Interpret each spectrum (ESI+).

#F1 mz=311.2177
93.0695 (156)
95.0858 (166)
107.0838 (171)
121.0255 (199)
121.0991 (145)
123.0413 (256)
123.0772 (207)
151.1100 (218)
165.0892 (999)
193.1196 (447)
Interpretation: Low-mass fragments fit 95.0858 C7H11+, 93.0695 C7H9+. RT 6.5 min.

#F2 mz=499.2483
123.0408 (999) <C5H8NaO2+>
137.0573 (526) <C6H10NaO2+>
181.0831 (652) <C8H14NaO3+>
193.0832 (350) <C9H14NaO3+>
195.0969 (474)
209.0761 (483)
237.1058 (475)
251.1239 (338) <C12H20NaO4+>
255.1188 (640) <C11H20NaO5+>
295.1478 (341)
Interpretation: Tentative composition C23H40NaO10+. This scan alone may not settle the call. (p = 0.71). RT 11.9 min.

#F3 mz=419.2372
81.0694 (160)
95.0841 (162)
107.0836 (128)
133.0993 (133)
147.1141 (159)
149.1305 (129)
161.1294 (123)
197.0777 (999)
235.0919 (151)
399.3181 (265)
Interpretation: Low-mass fragments fit 81.0694 C6H9+. RT 6.9 min.

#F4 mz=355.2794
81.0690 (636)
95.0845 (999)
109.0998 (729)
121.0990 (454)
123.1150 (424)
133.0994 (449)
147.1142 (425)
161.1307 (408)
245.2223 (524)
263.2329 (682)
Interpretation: Low-mass fragments fit 95.0845 C7H11+, 81.0690 C6H9+. RT 7.5 min.

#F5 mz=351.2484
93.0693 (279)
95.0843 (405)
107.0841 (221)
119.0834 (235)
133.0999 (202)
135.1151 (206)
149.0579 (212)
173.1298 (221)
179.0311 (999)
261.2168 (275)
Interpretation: Low-mass fragments fit 133.0999 C10H13+, 95.0843 C7H11+, 93.0693 C7H9+. RT 6.3 min.

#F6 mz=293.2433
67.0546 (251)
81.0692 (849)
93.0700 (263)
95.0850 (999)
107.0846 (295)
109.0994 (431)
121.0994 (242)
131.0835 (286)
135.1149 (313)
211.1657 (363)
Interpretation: Low-mass fragments fit 93.0700 C7H9+, 81.0692 C6H9+, 67.0546 C5H7+. RT 7.4 min.

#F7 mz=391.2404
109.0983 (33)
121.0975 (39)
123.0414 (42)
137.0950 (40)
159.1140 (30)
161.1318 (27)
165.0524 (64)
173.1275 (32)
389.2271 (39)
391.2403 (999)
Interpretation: Low-mass fragments fit 161.1318 C12H17+. RT 6.4 min.

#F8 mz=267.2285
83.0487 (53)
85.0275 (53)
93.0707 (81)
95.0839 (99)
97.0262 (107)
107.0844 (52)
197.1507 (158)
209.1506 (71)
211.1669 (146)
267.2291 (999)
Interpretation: Precursor loses C4H8 to 211.1669. RT 6.9 min.

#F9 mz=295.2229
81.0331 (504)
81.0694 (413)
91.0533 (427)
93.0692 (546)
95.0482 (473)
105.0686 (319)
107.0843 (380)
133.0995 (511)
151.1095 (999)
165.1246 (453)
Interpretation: Low-mass fragments fit 93.0692 C7H9+, 91.0533 C7H7+, 81.0694 C6H9+. Often a marker: 91.0533 (benzyl or tropylium); isomers are possible. RT 6.8 min.

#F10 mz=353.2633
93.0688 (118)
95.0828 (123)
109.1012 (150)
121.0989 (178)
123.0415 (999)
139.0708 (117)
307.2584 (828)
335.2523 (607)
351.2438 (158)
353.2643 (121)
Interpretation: Precursor loses H2O to 335.2523, CH2O2 to 307.2584. Low-mass fragments fit 109.1012 C8H13+, 93.0688 C7H9+. RT 7.1 min.

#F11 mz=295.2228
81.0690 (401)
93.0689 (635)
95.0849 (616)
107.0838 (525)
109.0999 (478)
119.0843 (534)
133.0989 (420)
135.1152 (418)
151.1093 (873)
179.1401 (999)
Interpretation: Low-mass fragments fit 95.0849 C7H11+, 93.0689 C7H9+, 81.0690 C6H9+. RT 6.7 min.

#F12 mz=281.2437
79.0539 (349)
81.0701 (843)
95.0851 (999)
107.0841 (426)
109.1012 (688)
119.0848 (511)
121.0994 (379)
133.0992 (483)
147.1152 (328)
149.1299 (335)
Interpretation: Low-mass fragments fit 81.0701 C6H9+, 79.0539 C6H7+. RT 6.7 min.

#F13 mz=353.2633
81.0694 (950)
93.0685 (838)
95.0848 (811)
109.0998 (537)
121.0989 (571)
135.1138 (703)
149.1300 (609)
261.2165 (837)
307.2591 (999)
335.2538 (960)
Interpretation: Tentative formulas, best first: C16H37N2O6+ (35% of fragment height). Precursor loses H2O to 335.2538. Low-mass fragments fit 95.0848 C7H11+, 81.0694 C6H9+. RT 7.1 min.

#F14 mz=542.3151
104.1062 (380) <C5H14NO+>
123.0402 (170)
146.9801 (223) <C3HNO6+•>
184.0710 (122)
337.2712 (154) <C21H37O3+>
421.1189 (197)
483.2415 (999) <C25H39O7S+ (C3H9N lost)>
484.2455 (271)
540.3483 (108)
542.3110 (118) <precursor>
Interpretation: Tentative composition C28H48NO7S+. The call may need more than this one scan. (p = 0.57). RT 6.4 min.

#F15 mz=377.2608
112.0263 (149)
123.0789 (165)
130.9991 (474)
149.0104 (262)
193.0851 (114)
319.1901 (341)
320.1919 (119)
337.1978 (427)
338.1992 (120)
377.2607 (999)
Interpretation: Unassigned. RT 7.5 min.

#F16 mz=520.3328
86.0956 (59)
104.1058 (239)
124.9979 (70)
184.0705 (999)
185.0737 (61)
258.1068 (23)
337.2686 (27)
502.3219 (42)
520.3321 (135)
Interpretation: Low-mass fragments fit 104.1058 C5H14NO+, 86.0956 C5H12N+. Often a marker: 104.1058 (choline); isomers are possible. RT 6.4 min.

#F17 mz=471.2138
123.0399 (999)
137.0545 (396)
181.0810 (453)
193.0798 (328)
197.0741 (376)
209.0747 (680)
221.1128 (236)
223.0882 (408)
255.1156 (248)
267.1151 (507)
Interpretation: Tentative formulas, best first: C22H35N2O7S+ (91% of fragment height). RT 10.7 min.

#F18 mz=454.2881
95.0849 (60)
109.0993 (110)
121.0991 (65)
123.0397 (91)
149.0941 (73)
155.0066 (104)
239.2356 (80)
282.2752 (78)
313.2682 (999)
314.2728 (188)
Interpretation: Precursor loses C2H8NO4P to 313.2682. Low-mass fragments fit 95.0849 C7H11+. RT 6.4 min.

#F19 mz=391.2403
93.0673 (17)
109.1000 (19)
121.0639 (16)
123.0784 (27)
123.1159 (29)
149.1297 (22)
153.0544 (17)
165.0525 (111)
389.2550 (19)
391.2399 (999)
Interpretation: Low-mass fragments fit 153.0544 C8H9O3+, 123.1159 C9H15+, 109.1000 C8H13+. RT 6.3 min.

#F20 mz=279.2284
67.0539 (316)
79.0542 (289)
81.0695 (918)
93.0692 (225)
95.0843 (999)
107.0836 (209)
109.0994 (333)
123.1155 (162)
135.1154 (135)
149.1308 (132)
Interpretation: Low-mass fragments fit 79.0542 C6H7+, 67.0539 C5H7+. RT 6.5 min.

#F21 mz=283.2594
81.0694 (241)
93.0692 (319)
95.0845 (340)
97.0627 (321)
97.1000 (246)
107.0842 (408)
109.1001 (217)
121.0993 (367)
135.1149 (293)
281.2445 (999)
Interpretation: Low-mass fragments fit 81.0694 C6H9+. RT 7.2 min.

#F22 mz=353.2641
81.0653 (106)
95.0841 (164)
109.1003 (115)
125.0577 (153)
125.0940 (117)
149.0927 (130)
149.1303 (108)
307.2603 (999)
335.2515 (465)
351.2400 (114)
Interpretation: Low-mass fragments fit 109.1003 C8H13+. RT 6.8 min.

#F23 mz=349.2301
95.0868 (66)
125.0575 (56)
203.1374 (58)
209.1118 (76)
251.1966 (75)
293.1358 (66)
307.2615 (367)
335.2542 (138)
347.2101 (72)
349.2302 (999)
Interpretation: Not annotated. RT 6.8 min.

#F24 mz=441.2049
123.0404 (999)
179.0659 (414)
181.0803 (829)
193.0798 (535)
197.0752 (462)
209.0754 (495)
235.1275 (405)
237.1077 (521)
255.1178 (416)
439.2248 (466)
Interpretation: Tentative formulas, best first: C21H33N2O6S+ (86% of fragment height). RT 11.3 min.

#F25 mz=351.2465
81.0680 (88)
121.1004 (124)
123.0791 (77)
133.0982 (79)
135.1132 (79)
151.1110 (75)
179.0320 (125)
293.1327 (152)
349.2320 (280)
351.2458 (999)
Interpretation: Low-mass fragments fit 121.1004 C9H13+. RT 6.5 min.

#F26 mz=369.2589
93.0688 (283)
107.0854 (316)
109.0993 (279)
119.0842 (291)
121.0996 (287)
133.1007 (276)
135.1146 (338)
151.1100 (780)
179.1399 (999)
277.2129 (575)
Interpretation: Low-mass fragments fit 133.1007 C10H13+, 119.0842 C9H11+, 107.0854 C8H11+, 93.0688 C7H9+. RT 6.3 min.

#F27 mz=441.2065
123.0408 (999) <C5H8NaO2+>
137.0555 (465)
181.0817 (522)
183.0621 (331) <C7H12NaO4+>
197.0759 (413)
209.0766 (399) <C9H14NaO4+>
223.0919 (387) <C10H16NaO4+>
237.1080 (609) <C11H18NaO4+>
255.1177 (375)
439.2249 (345)
Interpretation: Tentative composition C20H34NaO9+. This scan alone may not settle the call. (p = 0.51). RT 11.8 min.

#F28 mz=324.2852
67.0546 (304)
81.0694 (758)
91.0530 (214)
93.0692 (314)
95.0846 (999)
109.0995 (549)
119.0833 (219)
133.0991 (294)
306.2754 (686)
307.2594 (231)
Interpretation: Precursor loses NH3 to 307.2594, H2O to 306.2754. Low-mass fragments fit 95.0846 C7H11+, 93.0692 C7H9+, 91.0530 C7H7+, 81.0694 C6H9+, 67.0546 C5H7+. Often a marker: 91.0530 (benzyl or tropylium); isomers are possible. RT 7.2 min.

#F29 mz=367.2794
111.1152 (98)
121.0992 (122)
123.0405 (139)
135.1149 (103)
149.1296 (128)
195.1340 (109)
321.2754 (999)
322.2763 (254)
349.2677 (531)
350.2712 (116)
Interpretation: Tentative formulas, best first: C17H39N2O6+ (48% of fragment height). Precursor loses H2O to 349.2677. RT 7.0 min.

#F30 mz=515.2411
123.0399 (999) <C2H7N2O4+>
137.0563 (362)
181.0816 (438)
195.0963 (397) <C6H15N2O5+>
197.0754 (604) <C5H13N2O6+>
209.0760 (364) <C6H13N2O6+>
237.1075 (352)
251.1211 (270)
255.1143 (333)
325.1562 (291)
Interpretation: Tentative composition C21H35N6O9+. The call may need more than this one scan. (p = 0.63). RT 11.6 min.

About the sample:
Organism: Mus musculus
Mass spectrometer: maXis
Preparation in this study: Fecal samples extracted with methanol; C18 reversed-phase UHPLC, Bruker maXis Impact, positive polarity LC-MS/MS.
Material: feces
Extract: methanol
Method: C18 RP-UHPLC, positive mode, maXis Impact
Dataset: SEED Mouse Fecal
Tags: mouse, fecal, SEED
